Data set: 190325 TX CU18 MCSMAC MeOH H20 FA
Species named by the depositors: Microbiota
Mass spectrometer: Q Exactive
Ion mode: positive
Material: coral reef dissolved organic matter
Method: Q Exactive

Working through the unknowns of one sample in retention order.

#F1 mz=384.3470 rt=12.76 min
strong (>30%): 81.070 [C6H9+] 83.086 [C6H11+] 95.086 [C7H11+] 97.102 [C7H13+] 338.341
medium (5-30%): 100.076 [C5H10NO+] 109.101 [C8H13+] 111.117 [C8H15+] 114.092 [C6H12NO+] 121.101 [C9H13+] 123.117 [C9H15+] 135.117 [C10H15+] 149.132 [C11H17+] 301.288 303.304 319.299 321.315 336.326
What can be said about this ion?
Ion C23H46NO3+, likely [M+H]+ of C23H45NO3; structure open. (p = 0.97).
Chance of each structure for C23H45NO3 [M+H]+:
  23-amino-23-oxotricosanoic acid, NC(=O)CCCCCCCCCCCCCCCCCCCCCC(=O)O, p=0.14
  not listed, p=0.86

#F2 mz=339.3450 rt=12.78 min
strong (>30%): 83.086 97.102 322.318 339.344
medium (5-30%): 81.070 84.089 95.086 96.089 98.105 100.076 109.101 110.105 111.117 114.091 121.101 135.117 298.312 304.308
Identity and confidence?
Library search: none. No formula scored well. Losses from the precursor: H2O + NH3 to 304.308. Low-mass fragments fit 135.117 C10H15+, 121.101 C9H13+, 114.091 C6H12NO+, 111.117 C8H15+, 109.101 C8H13+, 100.076 C5H10NO+, 97.102 C7H13+, 95.086 C7H11+, 83.086 C6H11+, 81.070 C6H9+.

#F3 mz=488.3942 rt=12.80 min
strong (>30%): 243.195 [C14H27O3+]
medium (5-30%): 81.070 [C6H9+] 83.086 [C6H11+] 93.070 [C7H9+] 95.086 [C7H11+] 97.102 [C7H13+] 109.101 [C8H13+] 111.117 [C8H15+] 113.060 [C6H9O2+] 115.076 [C6H11O2+] 127.112 [C8H15O+] 133.101 [C10H13+] 163.148 [C12H19+] 181.159 [C12H21O+] 199.169 [C12H23O2+] 203.128 [C10H19O4+] 271.226 [C16H31O3+] 311.221
Which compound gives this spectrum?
Ion C27H54NO6+, likely [M+NH4]+ of C27H50O6; structure open. A better scan would help confirm this. (p = 0.85)

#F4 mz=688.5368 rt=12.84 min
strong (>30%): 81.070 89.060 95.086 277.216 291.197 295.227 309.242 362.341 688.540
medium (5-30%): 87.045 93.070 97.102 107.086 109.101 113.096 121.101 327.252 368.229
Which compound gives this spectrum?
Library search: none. No formula scored well. Low-mass fragments fit 121.101 C9H13+, 113.096 C7H13O+, 109.101 C8H13+, 107.086 C8H11+, 97.102 C7H13+, 95.086 C7H11+, 93.070 C7H9+, 89.060 C4H9O2+, 87.045 C4H7O2+, 81.070 C6H9+.

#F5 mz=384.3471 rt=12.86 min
strong (>30%): 338.341
medium (5-30%): 81.070 [C6H9+] 83.086 [C6H11+] 85.102 [C6H13+] 95.086 [C7H11+] 97.102 [C7H13+] 100.076 [C5H10NO+] 109.101 [C8H13+] 111.117 [C8H15+] 114.092 [C6H12NO+] 121.101 [C9H13+] 123.117 [C9H15+] 135.117 [C10H15+] 149.132 [C11H17+] 303.304 319.299 [C22H39O+ (loss of CH7NO2)] 321.315 336.326
Best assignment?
Ion C23H46NO3+, likely [M+H]+ of C23H45NO3; structure open. (p = 0.98).
Chance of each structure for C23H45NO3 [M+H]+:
  23-amino-23-oxotricosanoic acid, NC(=O)CCCCCCCCCCCCCCCCCCCCCC(=O)O, p=0.14
  not listed, p=0.86

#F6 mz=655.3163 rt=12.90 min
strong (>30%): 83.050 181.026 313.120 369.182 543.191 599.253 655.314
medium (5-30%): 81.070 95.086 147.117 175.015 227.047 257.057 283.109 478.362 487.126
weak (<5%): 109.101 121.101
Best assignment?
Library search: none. No formula scored well. Low-mass fragments fit 147.117 C11H15+, 121.101 C9H13+, 109.101 C8H13+, 95.086 C7H11+, 83.050 C5H7O+, 81.070 C6H9+.

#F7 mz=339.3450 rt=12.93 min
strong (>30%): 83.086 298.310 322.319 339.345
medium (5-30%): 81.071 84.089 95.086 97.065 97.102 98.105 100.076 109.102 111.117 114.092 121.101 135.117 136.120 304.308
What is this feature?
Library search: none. No formula scored well. Losses from the precursor: NH3 to 322.319, H2O + NH3 to 304.308. Low-mass fragments fit 135.117 C10H15+, 121.101 C9H13+, 114.092 C6H12NO+, 111.117 C8H15+, 109.102 C8H13+, 100.076 C5H10NO+, 97.102 C7H13+, 97.065 C6H9O+, 95.086 C7H11+, 83.086 C6H11+, 81.071 C6H9+.

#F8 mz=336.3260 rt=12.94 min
strong (>30%): 81.070 [C6H9+] 83.086 [C6H11+] 95.086 [C7H11+] 97.102 [C7H13+] 109.101 [C8H13+] 123.117 [C9H15+] 301.289 [C22H37+ (loss of H2O + NH3)] 319.299 336.326 [C22H42NO+ precursor]
medium (5-30%): 93.070 [C7H9+] 107.086 [C8H11+] 111.117 [C8H15+] 114.091 [C6H12NO+] 121.101 [C9H13+] 133.101 [C10H13+] 135.117 [C10H15+] 137.132 [C10H17+ (loss of C12H25NO)] 147.117 [C11H15+ (loss of C11H27NO)]
What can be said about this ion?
The ion is C22H42NO+. (p = 0.99)

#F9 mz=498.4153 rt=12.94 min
strong (>30%): 81.070 [C6H9+] 83.086 [C6H11+] 93.070 [C7H9+] 95.086 [C7H11+] 97.102 [C7H13+] 107.086 [C8H11+] 109.101 [C8H13+] 123.117 [C9H15+] 133.101 [C10H13+] 151.112 [C10H15O+] 245.226 [C18H29+] 263.237 [C18H31O+] 299.258 313.273 481.388 [C29H53O5+ (loss of NH3)]
medium (5-30%): 105.070 [C8H9+] 111.117 [C8H15+] 169.122 [C10H17O2+]
Best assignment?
Ion C29H56NO5+, likely [M+NH4]+ of C29H52O5; structure open. (p = 0.98)

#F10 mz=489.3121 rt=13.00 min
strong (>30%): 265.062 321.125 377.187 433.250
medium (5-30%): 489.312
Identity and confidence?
Ion C29H46O4P+, likely [M+H]+ of C29H45O4P; structure open.

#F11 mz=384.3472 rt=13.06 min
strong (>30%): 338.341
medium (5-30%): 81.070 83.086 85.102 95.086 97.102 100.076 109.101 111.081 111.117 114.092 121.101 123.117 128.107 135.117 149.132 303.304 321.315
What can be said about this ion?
The ion is C23H46NO3+.

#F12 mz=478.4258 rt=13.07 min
strong (>30%): 140.107 [C8H14NO+] 154.123 [C9H16NO+] 157.134 186.149 [C10H20NO2+]
medium (5-30%): 95.086 [C7H11+] 109.101 [C8H13+] 141.110 158.117 [C8H16NO2+] 158.137 446.400 [C29H52NO2+ (loss of CH4O)] 478.428 [C30H56NO3+ precursor]
weak (<5%): 81.070 83.086 93.070 97.102 [C7H13+] 119.086 126.091 137.096
Best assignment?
Ion C30H56NO3+, likely [M+H]+ of C30H55NO3; structure open. (p = 0.83).
Chance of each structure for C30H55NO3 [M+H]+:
  CCCCCCCCC=CCCCCCCCCCC(=O)NCC1(CC(=O)OC)CCCCC1 (in silico), p=0.14
  not listed, p=0.86

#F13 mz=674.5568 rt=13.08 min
strong (>30%): 113.096 [C7H13O+] 277.216 [C18H29O2+] 295.227 [C18H31O3+] 309.242
medium (5-30%): 81.070 [C6H9+] 85.102 [C6H13+] 95.086 [C7H11+] 121.101 [C9H13+] 139.112 [C9H15O+] 141.127 [C9H17O+] 147.117 [C11H15+] 157.122 [C9H17O2+] 165.127 [C11H17O+] 185.117 [C10H17O3+] 217.143 [C11H21O4+] 299.258 327.253 345.263
What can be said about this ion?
Ion C38H76NO8+, likely [M+NH4]+ of C38H72O8; structure open. (p = 0.97)

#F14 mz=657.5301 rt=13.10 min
strong (>30%): 277.216 [C18H29O2+] 295.227 [C18H31O3+] 309.242
medium (5-30%): 81.070 [C6H9+] 85.102 [C6H13+] 93.070 [C7H9+] 95.086 [C7H11+] 97.102 [C7H13+] 99.081 [C6H11O+] 107.086 [C8H11+] 109.101 [C8H13+] 113.096 [C7H13O+] 121.101 [C9H13+] 139.112 [C9H15O+] 147.117 [C11H15+] 165.127 [C11H17O+] 217.143 [C11H21O4+] 327.253
Identity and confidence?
Ion formula probably C38H73O8+. (p = 0.57)

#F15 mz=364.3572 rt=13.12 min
strong (>30%): 364.357 [C24H46NO+ precursor]
medium (5-30%): 83.086 [C6H11+] 89.060 95.086 [C7H11+] 97.102 [C7H13+] 109.102 [C8H13+] 151.096 347.331 [C24H43O+ (loss of NH3)]
weak (<5%): 81.070 [C6H9+] 93.070 [C7H9+] 98.985 111.117 [C8H15+] 121.101 [C9H13+] 123.117 [C9H15+] 133.086 135.117 [C10H15+] 137.132 [C10H17+] 149.133 [C11H17+]
Which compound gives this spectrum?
The ion is C24H46NO+. (p = 1.00)

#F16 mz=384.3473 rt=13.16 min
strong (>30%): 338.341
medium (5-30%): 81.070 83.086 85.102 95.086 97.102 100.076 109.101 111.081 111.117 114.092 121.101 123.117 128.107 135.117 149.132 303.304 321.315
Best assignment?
The ion is C23H46NO3+.

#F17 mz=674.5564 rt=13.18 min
strong (>30%): 277.216 295.227 [C18H31O3+] 309.242 327.252
medium (5-30%): 81.070 [C6H9+] 85.102 [C6H13+] 93.070 [C7H9+] 95.086 [C7H11+] 99.081 [C6H11O+] 107.086 [C8H11+] 113.096 [C7H13O+] 121.101 [C9H13+] 139.112 [C9H15O+] 147.117 [C11H15+] 165.127 [C11H17O+] 197.153 [C12H21O2+] 217.143 [C11H21O4+] 299.258
What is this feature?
Ion C38H76NO8+, likely [M+NH4]+ of C38H72O8; structure open. (p = 0.96)

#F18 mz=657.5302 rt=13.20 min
strong (>30%): 81.070 [C6H9+] 95.086 [C7H11+] 113.096 [C7H13O+] 121.101 [C9H13+] 277.216 [C18H29O2+] 295.227 [C18H31O3+] 309.242
medium (5-30%): 83.086 [C6H11+] 85.102 [C6H13+] 93.070 [C7H9+] 97.102 [C7H13+] 99.081 [C6H11O+] 107.086 [C8H11+] 109.102 [C8H13+] 139.112 [C9H15O+] 147.117 [C11H15+] 165.127 [C11H17O+] 217.143 [C11H21O4+]
Best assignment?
Ion formula probably C38H73O8+. (p = 0.57)

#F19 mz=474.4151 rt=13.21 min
strong (>30%): 81.070 [C6H9+] 83.086 [C6H11+] 93.070 [C7H9+] 95.086 [C7H11+] 107.071 [C4H11O3+] 137.096 [C9H13O+] 163.133 [C8H19O3+] 245.226 [C18H29+] 263.237
medium (5-30%): 89.060 97.102 [C7H13+] 109.101 [C8H13+] 119.086 [C9H11+] 121.101 [C9H13+] 133.101 [C10H13+] 147.117 [C11H15+] 161.132 [C12H17+] 295.263
What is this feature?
Ion C27H56NO5+, likely [M+NH4]+ of C27H52O5; structure open. (p = 0.87)

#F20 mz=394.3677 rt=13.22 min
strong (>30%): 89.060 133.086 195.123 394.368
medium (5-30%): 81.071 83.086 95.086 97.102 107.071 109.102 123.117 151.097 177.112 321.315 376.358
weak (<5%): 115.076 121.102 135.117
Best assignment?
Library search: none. No formula scored well. Losses from the precursor: H2O to 376.358. Low-mass fragments fit 151.097 C6H15O4+, 133.086 C6H13O3+, 123.117 C9H15+, 109.102 C8H13+, 107.071 C4H11O3+, 97.102 C7H13+, 95.086 C7H11+, 89.060 C4H9O2+, 83.086 C6H11+.

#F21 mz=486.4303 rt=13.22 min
strong (>30%): 148.112 [C10H14N+] 149.096 [C10H13O+] 166.123 [C10H16NO+]
medium (5-30%): 108.081 [C7H10N+] 131.086 [C10H11+] 468.441 486.433 [C32H56NO2+ precursor]
weak (<5%): 81.070 83.086 91.055 93.070 [C7H9+] 107.086 [C8H11+] 121.101 133.101 151.112 166.086 [C9H12NO2+] 168.138 380.424
Identity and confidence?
Ion formula probably C32H56NO2+. (p = 0.84)

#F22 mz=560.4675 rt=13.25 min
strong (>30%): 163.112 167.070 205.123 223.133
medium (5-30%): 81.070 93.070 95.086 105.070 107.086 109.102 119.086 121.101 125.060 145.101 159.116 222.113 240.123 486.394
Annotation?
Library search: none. No formula scored well. Low-mass fragments fit 163.112 C11H15O+, 145.101 C11H13+, 125.060 C7H9O2+, 121.101 C9H13+, 119.086 C9H11+, 109.102 C8H13+, 107.086 C8H11+, 105.070 C8H9+, 95.086 C7H11+, 93.070 C7H9+, 81.070 C6H9+.

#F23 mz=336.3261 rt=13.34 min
strong (>30%): 81.070 [C6H9+] 83.086 [C6H11+] 95.086 [C7H11+] 97.102 [C7H13+] 109.101 [C8H13+] 123.117 [C9H15+] 301.289 319.299 336.326 [C22H42NO+ precursor]
medium (5-30%): 93.070 [C7H9+] 100.076 [C5H10NO+] 107.086 [C8H11+] 111.117 [C8H15+] 114.092 [C6H12NO+] 121.101 [C9H13+] 133.101 [C10H13+] 135.117 [C10H15+] 147.117 [C11H15+ (loss of C11H27NO)]
What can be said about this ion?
The ion is C22H42NO+. (p = 0.99)

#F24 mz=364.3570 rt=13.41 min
strong (>30%): 81.070 [C6H9+] 83.086 [C6H11+] 95.086 [C7H11+] 97.102 [C7H13+] 109.101 [C8H13+] 123.117 [C9H15+] 329.320 347.331 364.357 [C24H46NO+ precursor]
medium (5-30%): 107.086 [C8H11+] 111.117 [C8H15+] 114.092 [C6H12NO+] 121.101 [C9H13+] 133.101 [C10H13+] 135.117 [C10H15+] 137.132 [C10H17+] 147.117 [C11H15+] 149.132 [C11H17+]
What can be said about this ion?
The ion is C24H46NO+. (p = 1.00)

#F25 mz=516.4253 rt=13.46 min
strong (>30%): 95.086 [C7H11+] 97.102 [C7H13+] 109.101 [C8H13+] 245.226 [C18H29+] 263.237 [C18H31O+] 281.247 [C18H33O2+] 299.258 313.273
medium (5-30%): 81.070 [C6H9+] 83.086 [C6H11+] 111.117 [C8H15+] 123.117 [C9H15+] 133.101 [C10H13+] 141.127 [C9H17O+] 147.117 [C11H15+] 155.143 [C10H19O+] 173.117 [C9H17O3+] 187.133 [C10H19O3+]
What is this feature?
Ion C29H58NO6+, likely [M+NH4]+ of C29H54O6; structure open. (p = 0.97)
